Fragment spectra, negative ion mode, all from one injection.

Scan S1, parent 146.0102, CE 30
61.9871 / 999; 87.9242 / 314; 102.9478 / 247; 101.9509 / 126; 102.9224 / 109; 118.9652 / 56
Reads as inorganic or metal-containing ion. Estimated probability 0.80. The spectrum may be mixed. Retention time: 6.6 min.

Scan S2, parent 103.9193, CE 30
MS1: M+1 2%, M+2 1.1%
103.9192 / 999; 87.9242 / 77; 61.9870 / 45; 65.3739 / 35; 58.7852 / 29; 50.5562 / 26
Reads as inorganic or metal-containing ion. A better scan would help confirm this. Estimated probability 0.78. Retention time: 6.6 min.

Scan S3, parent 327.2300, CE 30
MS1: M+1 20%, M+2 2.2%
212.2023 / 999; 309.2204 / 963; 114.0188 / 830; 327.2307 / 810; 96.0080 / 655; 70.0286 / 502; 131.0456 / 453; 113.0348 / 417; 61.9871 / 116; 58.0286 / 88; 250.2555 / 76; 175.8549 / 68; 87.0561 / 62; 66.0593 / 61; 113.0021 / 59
Losses from the precursor: H2O to 309.2204. No confident formula. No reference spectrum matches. Retention time: 6.6 min.

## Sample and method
Species: Homo sapiens
MS platform: Thermo Q Exactive Orbitrap
Treatment: normoxia (control)
Time: 24 h
Strain: 5637 bladder cancer cell line
Material: cultured cells
Method: negative mode, reversed phase
Sample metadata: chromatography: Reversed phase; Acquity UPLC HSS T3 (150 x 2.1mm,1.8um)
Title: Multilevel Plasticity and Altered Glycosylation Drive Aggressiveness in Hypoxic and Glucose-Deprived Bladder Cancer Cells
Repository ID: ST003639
